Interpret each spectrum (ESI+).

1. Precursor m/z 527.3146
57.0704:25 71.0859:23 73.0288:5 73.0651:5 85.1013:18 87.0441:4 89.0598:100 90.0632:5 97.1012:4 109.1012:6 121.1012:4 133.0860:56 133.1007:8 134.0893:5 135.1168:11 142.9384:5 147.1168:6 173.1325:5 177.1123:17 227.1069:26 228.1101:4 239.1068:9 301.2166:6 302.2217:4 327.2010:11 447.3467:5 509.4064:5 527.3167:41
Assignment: Fragments with one fitting formula: 147.1168 C11H15+, 135.1168 C10H15+, 109.1012 C8H13+, 89.0598 C4H9O2+, 85.1013 C6H13+, 71.0859 C5H11+, 57.0704 C4H9+. Possible markers: 89.0598 (polyethylene glycol unit). No confident formula. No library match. It comes off at 5.6 min.

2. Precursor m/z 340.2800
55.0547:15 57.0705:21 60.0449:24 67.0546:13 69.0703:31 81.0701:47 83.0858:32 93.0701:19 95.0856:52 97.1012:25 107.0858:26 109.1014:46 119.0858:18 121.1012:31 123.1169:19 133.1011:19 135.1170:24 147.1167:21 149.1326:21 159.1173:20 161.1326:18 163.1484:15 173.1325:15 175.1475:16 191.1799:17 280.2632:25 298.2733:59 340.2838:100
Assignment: Fragments with one fitting formula: 163.1484 C12H19+, 149.1326 C11H17+, 135.1170 C10H15+, 133.1011 C10H13+, 123.1169 C9H15+, 121.1012 C9H13+, 119.0858 C9H11+, 109.1014 C8H13+, 107.0858 C8H11+, 97.1012 C7H13+, 95.0856 C7H11+, 93.0701 C7H9+, 83.0858 C6H11+, 81.0701 C6H9+, 69.0703 C5H9+, 67.0546 C5H7+, 60.0449 C2H6NO+, 57.0705 C4H9+, 55.0547 C4H7+. No confident formula. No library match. It comes off at 5.5 min.

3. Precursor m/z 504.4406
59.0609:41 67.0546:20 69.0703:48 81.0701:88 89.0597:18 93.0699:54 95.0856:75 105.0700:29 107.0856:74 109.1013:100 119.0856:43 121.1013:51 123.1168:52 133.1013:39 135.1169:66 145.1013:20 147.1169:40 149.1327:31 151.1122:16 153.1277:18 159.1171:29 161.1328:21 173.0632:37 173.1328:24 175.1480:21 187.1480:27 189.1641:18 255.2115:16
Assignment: C32H58NO3+; most likely C32H54O3 as [M+NH4]+. No structure assigned. It comes off at 5.6 min.
Fragment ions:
- 255.2115: C19H27+
- 189.1641: C14H21+
- 187.1480: C14H19+
- 175.1480: C13H19+
- 173.1328: C13H17+
- 161.1328: C12H17+
- 159.1171: C12H15+
- 153.1277: C10H17O+
- 151.1122: C10H15O+
- 149.1327: C11H17+
- 147.1169: C11H15+
- 145.1013: C11H13+
- 135.1169: C10H15+
- 133.1013: C10H13+
- 123.1168: C9H15+
- 121.1013: C9H13+
- 119.0856: C9H11+
- 109.1013: C8H13+
- 107.0856: C8H11+
- 105.0700: C8H9+
- 95.0856: C7H11+
- 93.0699: C7H9+
- 81.0701: C6H9+
- 69.0703: C5H9+
- 67.0546: C5H7+

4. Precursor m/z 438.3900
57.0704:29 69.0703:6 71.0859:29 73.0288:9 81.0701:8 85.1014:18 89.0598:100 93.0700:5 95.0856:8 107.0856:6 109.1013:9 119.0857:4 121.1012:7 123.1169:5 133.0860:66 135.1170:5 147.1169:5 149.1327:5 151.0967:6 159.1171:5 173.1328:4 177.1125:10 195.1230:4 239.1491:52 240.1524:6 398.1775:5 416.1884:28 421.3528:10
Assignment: Fragments with one fitting formula: 159.1171 C12H15+, 149.1327 C11H17+, 147.1169 C11H15+, 123.1169 C9H15+, 121.1012 C9H13+, 109.1013 C8H13+, 107.0856 C8H11+, 95.0856 C7H11+, 93.0700 C7H9+, 89.0598 C4H9O2+, 85.1014 C6H13+, 81.0701 C6H9+, 73.0288 C3H5O2+, 71.0859 C5H11+, 69.0703 C5H9+, 57.0704 C4H9+. Possible markers: 89.0598 (polyethylene glycol unit). No confident formula. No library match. It comes off at 5.5 min.

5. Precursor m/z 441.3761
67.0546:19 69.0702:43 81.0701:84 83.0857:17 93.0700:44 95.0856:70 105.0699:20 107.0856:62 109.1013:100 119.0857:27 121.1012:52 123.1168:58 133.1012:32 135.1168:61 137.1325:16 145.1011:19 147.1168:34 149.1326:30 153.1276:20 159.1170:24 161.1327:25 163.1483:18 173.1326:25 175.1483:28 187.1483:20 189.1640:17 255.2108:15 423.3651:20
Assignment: Ion formula C30H49O2+; adduct and structure open. This scan alone may not settle the call. It comes off at 5.6 min.
Fragment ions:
- 423.3651: C30H47O+ (H2O lost)
- 255.2108: C19H27+ (C11H22O2 lost)
- 189.1640: C14H21+
- 187.1483: C14H19+
- 175.1483: C13H19+
- 173.1326: C13H17+
- 163.1483: C12H19+
- 161.1327: C12H17+
- 159.1170: C12H15+
- 153.1276: C10H17O+
- 149.1326: C11H17+
- 147.1168: C11H15+
- 145.1011: C11H13+
- 137.1325: C10H17+
- 135.1168: C10H15+
- 133.1012: C10H13+
- 123.1168: C9H15+
- 121.1012: C9H13+
- 119.0857: C9H11+
- 109.1013: C8H13+
- 107.0856: C8H11+
- 105.0699: C8H9+
- 95.0856: C7H11+
- 93.0700: C7H9+
- 83.0857: C6H11+
- 81.0701: C6H9+
- 69.0702: C5H9+
- 67.0546: C5H7+

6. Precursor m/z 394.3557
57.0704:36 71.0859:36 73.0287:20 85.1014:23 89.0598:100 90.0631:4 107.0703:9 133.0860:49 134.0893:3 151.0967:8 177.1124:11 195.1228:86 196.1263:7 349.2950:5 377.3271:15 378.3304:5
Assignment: C21H48NO5+; most likely C21H44O5 as [M+NH4]+. No structure assigned. Class: Organooxygen compounds. It comes off at 5.5 min.
Possible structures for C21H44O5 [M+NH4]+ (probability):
- 2-[2-[2-(2-tridecoxyethoxy)ethoxy]ethoxy]ethanol, CCCCCCCCCCCCCOCCOCCOCCOCCO (0.30)
- none of these (0.70)
Fragment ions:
- 377.3271: C21H45O5+ (NH3 lost)
- 349.2950: C19H41O5+ (C2H7N lost)
- 195.1228: C8H19O5+ (C13H29N lost)
- 151.0967: C6H15O4+
- 107.0703: C4H11O3+
- 85.1014: C6H13+
- 73.0287: C3H5O2+
- 71.0859: C5H11+
- 57.0704: C4H9+

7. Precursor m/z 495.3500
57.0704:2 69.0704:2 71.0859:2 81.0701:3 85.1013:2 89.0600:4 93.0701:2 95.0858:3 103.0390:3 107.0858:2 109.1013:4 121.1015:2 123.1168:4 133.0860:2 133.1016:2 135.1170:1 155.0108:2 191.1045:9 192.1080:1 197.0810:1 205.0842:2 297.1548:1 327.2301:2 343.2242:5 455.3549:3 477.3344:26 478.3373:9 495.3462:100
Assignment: Fragments with one fitting formula: 135.1170 C10H15+, 133.1016 C10H13+, 123.1168 C9H15+, 121.1015 C9H13+, 109.1013 C8H13+, 107.0858 C8H11+, 103.0390 C4H7O3+, 95.0858 C7H11+, 93.0701 C7H9+, 89.0600 C4H9O2+, 85.1013 C6H13+, 81.0701 C6H9+, 71.0859 C5H11+, 69.0704 C5H9+, 57.0704 C4H9+. Possible markers: 89.0600 (polyethylene glycol unit). No confident formula. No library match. It comes off at 5.5 min.

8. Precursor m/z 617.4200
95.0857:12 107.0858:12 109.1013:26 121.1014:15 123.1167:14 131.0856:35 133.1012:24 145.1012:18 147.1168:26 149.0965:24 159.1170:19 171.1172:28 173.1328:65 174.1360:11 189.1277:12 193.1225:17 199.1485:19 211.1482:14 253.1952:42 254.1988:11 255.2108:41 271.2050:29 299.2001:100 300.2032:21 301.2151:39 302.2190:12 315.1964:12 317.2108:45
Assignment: Tentative composition C40H57O5+. Another ion of the same compound would help confirm this. It comes off at 5.6 min.
Fragment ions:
- 317.2108: C20H29O3+
- 315.1964: C20H27O3+
- 301.2151: C20H29O2+
- 299.2001: C20H27O2+
- 271.2050: C19H27O+
- 255.2108: C19H27+
- 253.1952: C19H25+
- 211.1482: C16H19+
- 199.1485: C15H19+
- 193.1225: C12H17O2+
- 189.1277: C13H17O+
- 173.1328: C13H17+
- 171.1172: C13H15+
- 159.1170: C12H15+
- 149.0965: C10H13O+
- 147.1168: C11H15+
- 145.1012: C11H13+
- 133.1012: C10H13+
- 131.0856: C10H11+
- 123.1167: C9H15+
- 121.1014: C9H13+
- 109.1013: C8H13+
- 107.0858: C8H11+
- 95.0857: C7H11+

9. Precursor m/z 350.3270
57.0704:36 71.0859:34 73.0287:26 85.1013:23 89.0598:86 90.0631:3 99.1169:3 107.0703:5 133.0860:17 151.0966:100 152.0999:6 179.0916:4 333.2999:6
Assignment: Tentatively 2-[2-(2-tridecoxyethoxy)ethoxy]ethanol, CCCCCCCCCCCCCOCCOCCOCCO or a related isomer (C19H40O4, [M+NH4]+). Class: Organooxygen compounds. It comes off at 5.5 min.
Possible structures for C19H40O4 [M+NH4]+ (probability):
- 2-[2-(2-tridecoxyethoxy)ethoxy]ethanol, CCCCCCCCCCCCCOCCOCCOCCO (0.58)
- 2-[2-[2-(11-methyldodecoxy)ethoxy]ethoxy]ethanol, CC(C)CCCCCCCCCCOCCOCCOCCO (0.07)
- none of these (0.35)
Fragment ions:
- 333.2999: C19H41O4+ (NH3 lost)
- 151.0966: C6H15O4+ (C13H29N lost)
- 107.0703: C4H11O3+
- 85.1013: C6H13+
- 73.0287: C3H5O2+
- 71.0859: C5H11+
- 57.0704: C4H9+

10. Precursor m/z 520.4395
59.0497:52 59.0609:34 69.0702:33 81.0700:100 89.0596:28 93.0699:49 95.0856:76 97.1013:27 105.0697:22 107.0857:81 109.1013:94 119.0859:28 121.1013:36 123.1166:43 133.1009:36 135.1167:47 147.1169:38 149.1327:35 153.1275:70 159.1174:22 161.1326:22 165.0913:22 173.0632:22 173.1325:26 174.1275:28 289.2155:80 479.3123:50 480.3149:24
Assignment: Fragments with one fitting formula: 173.1325 C13H17+, 161.1326 C12H17+, 159.1174 C12H15+, 149.1327 C11H17+, 147.1169 C11H15+, 135.1167 C10H15+, 133.1009 C10H13+, 123.1166 C9H15+, 121.1013 C9H13+, 119.0859 C9H11+, 109.1013 C8H13+, 107.0857 C8H11+, 105.0697 C8H9+, 97.1013 C7H13+, 95.0856 C7H11+, 93.0699 C7H9+, 89.0596 C4H9O2+, 81.0700 C6H9+, 69.0702 C5H9+, 59.0609 C2H7N2+, 59.0497 C3H7O+. Possible markers: 89.0596 (polyethylene glycol unit). Formula candidates: C32H58NO4+ 0.25; C29H62NO4S+ 0.20. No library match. It comes off at 5.6 min.

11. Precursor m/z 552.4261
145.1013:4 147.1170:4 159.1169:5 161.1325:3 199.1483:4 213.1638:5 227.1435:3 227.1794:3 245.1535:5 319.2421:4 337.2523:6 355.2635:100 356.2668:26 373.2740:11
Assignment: Ion formula C32H58NO6+; adduct and structure open. Much of the strong signal is not assigned to this ion. It comes off at 5.5 min.

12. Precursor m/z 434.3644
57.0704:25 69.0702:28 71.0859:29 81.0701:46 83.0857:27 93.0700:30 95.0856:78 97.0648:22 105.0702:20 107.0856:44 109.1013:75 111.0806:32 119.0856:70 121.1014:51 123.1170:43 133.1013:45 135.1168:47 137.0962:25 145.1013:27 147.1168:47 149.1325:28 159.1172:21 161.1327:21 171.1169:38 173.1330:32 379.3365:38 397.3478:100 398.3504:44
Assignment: Tentative composition C27H48NO3+. It comes off at 5.5 min.
Possible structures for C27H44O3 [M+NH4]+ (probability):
- Calcitriol, C=C1C(=CC=C2CCCC3(C)C2CCC3C(C)CCCC(C)(C)O)CC(O)CC1O (0.46)
- Secalciferol, C=C1CCC(O)CC1=CC=C1CCCC2(C)C1CCC2C(C)CCC(O)C(C)(C)O (0.06)
- none of these (0.48)
Fragment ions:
- 173.1330: C13H17+
- 171.1169: C13H15+
- 161.1327: C12H17+
- 159.1172: C12H15+
- 149.1325: C11H17+
- 147.1168: C11H15+
- 145.1013: C11H13+
- 137.0962: C9H13O+
- 135.1168: C10H15+
- 133.1013: C10H13+
- 123.1170: C9H15+
- 121.1014: C9H13+
- 119.0856: C9H11+
- 111.0806: C7H11O+
- 109.1013: C8H13+
- 107.0856: C8H11+
- 105.0702: C8H9+
- 97.0648: C6H9O+
- 95.0856: C7H11+
- 93.0700: C7H9+
- 83.0857: C6H11+
- 81.0701: C6H9+
- 71.0859: C5H11+
- 69.0702: C5H9+
- 57.0704: C4H9+

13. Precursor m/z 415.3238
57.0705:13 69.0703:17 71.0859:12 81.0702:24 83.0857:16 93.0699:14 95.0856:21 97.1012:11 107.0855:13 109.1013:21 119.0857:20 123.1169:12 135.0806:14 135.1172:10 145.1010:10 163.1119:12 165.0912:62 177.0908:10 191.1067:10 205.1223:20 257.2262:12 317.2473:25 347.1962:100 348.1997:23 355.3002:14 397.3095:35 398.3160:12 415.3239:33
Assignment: Ion formula C27H43O3+; adduct and structure open. This scan alone may not settle the call. It comes off at 5.5 min.
Fragment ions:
- 415.3239: precursor
- 398.3160: C27H42O2+•
- 397.3095: C27H41O2+ (H2O lost)
- 355.3002: C25H39O+ (C2H4O2 lost)
- 317.2473: C21H33O2+ (C6H10O lost)
- 257.2262: C19H29+ (C8H14O3 lost)
- 205.1223: C13H17O2+
- 191.1067: C12H15O2+
- 177.0908: C11H13O2+
- 165.0912: C10H13O2+
- 163.1119: C11H15O+
- 145.1010: C11H13+
- 135.1172: C10H15+
- 135.0806: C9H11O+
- 123.1169: C9H15+
- 119.0857: C9H11+
- 109.1013: C8H13+
- 107.0855: C8H11+
- 97.1012: C7H13+
- 95.0856: C7H11+
- 93.0699: C7H9+
- 83.0857: C6H11+
- 81.0702: C6H9+
- 71.0859: C5H11+
- 69.0703: C5H9+
- 57.0705: C4H9+

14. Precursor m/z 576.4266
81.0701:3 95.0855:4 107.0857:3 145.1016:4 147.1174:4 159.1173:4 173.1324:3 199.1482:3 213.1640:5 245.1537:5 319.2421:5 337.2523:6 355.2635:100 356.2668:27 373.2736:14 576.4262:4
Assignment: Tentative composition C34H58NO6+. It comes off at 5.6 min.
Fragment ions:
- 576.4262: precursor
- 373.2736: C24H37O3+
- 355.2635: C24H35O2+
- 245.1537: C16H21O2+
- 213.1640: C16H21+
- 147.1174: C11H15+

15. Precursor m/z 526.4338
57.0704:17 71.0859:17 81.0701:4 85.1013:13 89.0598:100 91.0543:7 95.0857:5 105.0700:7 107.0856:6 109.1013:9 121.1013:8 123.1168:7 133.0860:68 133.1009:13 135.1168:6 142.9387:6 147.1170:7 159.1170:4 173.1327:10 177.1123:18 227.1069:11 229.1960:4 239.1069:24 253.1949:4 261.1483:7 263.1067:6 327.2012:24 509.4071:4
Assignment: C27H60NO8+; most likely C27H56O8 as [M+NH4]+. No structure assigned. Class: Organooxygen compounds. This scan alone may not settle the call. It comes off at 5.5 min.
Possible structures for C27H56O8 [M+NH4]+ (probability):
- CCCCCCCCCCCCCOCCOCCOCCOCCOCCOCCOCCO (0.15)
- CCCCCCCCCCCC(C)OCCOCCOCCOCCOCCOCCOCCO (in silico) (0.08)
- none of these (0.77)
Fragment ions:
- 509.4071: C27H57O8+ (NH3 lost)
- 327.2012: C14H31O8+ (C13H29N lost)
- 253.1949: C19H25+
- 229.1960: C17H25+
- 173.1327: C13H17+
- 159.1170: C12H15+
- 147.1170: C11H15+
- 135.1168: C10H15+
- 133.1009: C10H13+
- 123.1168: C9H15+
- 121.1013: C9H13+
- 109.1013: C8H13+
- 107.0856: C8H11+
- 105.0700: C8H9+
- 95.0857: C7H11+
- 91.0543: C7H7+
- 85.1013: C6H13+
- 81.0701: C6H9+
- 71.0859: C5H11+
- 57.0704: C4H9+

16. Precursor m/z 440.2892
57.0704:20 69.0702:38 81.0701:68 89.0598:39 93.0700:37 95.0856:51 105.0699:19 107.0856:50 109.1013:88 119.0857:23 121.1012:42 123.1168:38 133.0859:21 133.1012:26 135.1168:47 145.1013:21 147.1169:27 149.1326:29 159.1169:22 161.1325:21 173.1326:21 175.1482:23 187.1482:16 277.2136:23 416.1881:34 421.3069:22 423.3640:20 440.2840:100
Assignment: Fragments with one fitting formula: 173.1326 C13H17+, 161.1325 C12H17+, 159.1169 C12H15+, 149.1326 C11H17+, 147.1169 C11H15+, 145.1013 C11H13+, 135.1168 C10H15+, 133.1012 C10H13+, 123.1168 C9H15+, 121.1012 C9H13+, 119.0857 C9H11+, 109.1013 C8H13+, 107.0856 C8H11+, 105.0699 C8H9+, 95.0856 C7H11+, 93.0700 C7H9+, 89.0598 C4H9O2+, 81.0701 C6H9+, 69.0702 C5H9+, 57.0704 C4H9+. Possible markers: 89.0598 (polyethylene glycol unit). No confident formula. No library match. It comes off at 5.6 min.

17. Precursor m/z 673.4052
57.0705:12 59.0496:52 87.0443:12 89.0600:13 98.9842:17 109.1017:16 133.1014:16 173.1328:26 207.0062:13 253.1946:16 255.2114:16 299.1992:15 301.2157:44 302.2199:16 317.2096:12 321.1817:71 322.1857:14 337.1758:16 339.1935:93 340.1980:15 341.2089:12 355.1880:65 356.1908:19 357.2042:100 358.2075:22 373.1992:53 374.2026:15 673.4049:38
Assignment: Tentative composition C40H58NaO7+. Another ion of the same compound would help confirm this. It comes off at 5.5 min.
Fragment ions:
- 673.4049: precursor
- 337.1758: C20H26NaO3+
- 321.1817: C20H26NaO2+
- 255.2114: C19H27+
- 173.1328: C13H17+
- 133.1014: C10H13+
- 109.1017: C8H13+
- 87.0443: C4H7O2+
- 59.0496: C3H7O+
- 57.0705: C4H9+

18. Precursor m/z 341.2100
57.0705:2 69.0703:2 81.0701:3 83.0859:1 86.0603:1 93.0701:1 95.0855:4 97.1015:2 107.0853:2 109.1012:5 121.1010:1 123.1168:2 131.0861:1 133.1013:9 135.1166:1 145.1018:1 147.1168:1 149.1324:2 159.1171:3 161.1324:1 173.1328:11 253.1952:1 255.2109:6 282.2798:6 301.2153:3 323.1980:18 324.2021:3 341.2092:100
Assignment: Tentative composition C22H29O3+. It comes off at 5.6 min.
Fragment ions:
- 341.2092: precursor
- 255.2109: C19H27+ (C3H2O3 lost)
- 253.1952: C19H25+ (C3H4O3 lost)
- 173.1328: C13H17+ (C9H12O3 lost)
- 161.1324: C12H17+ (C10H12O3 lost)
- 159.1171: C12H15+ (C10H14O3 lost)
- 149.1324: C11H17+ (C11H12O3 lost)
- 147.1168: C11H15+ (C11H14O3 lost)
- 145.1018: C11H13+ (C11H16O3 lost)
- 135.1166: C10H15+
- 133.1013: C10H13+
- 131.0861: C10H11+
- 123.1168: C9H15+
- 121.1010: C9H13+
- 109.1012: C8H13+
- 107.0853: C8H11+
- 97.1015: C7H13+
- 95.0855: C7H11+
- 93.0701: C7H9+
- 83.0859: C6H11+
- 81.0701: C6H9+
- 69.0703: C5H9+
- 57.0705: C4H9+

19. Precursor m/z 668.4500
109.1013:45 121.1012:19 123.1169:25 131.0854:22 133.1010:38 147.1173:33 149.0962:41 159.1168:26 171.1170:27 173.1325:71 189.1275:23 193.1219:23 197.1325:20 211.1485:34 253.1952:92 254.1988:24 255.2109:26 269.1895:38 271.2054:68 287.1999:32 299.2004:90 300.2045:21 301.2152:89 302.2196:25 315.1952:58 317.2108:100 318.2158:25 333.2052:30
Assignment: Tentative composition C40H62NO7+. It comes off at 5.6 min.
Fragment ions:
- 333.2052: C20H29O4+
- 317.2108: C20H29O3+
- 315.1952: C20H27O3+
- 301.2152: C20H29O2+
- 299.2004: C20H27O2+
- 287.1999: C19H27O2+
- 271.2054: C19H27O+
- 269.1895: C19H25O+
- 255.2109: C19H27+
- 253.1952: C19H25+
- 211.1485: C16H19+
- 197.1325: C15H17+
- 193.1219: C12H17O2+
- 189.1275: C13H17O+
- 173.1325: C13H17+
- 171.1170: C13H15+
- 159.1168: C12H15+
- 149.0962: C10H13O+
- 147.1173: C11H15+
- 133.1010: C10H13+
- 131.0854: C10H11+
- 123.1169: C9H15+
- 121.1012: C9H13+
- 109.1013: C8H13+

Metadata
Sample origin: Rattus norvegicus
Acquired on: Q Exactive
Material: feces
Data set: ONR RatStudy
Tags: Sleep Deprivation
Accession: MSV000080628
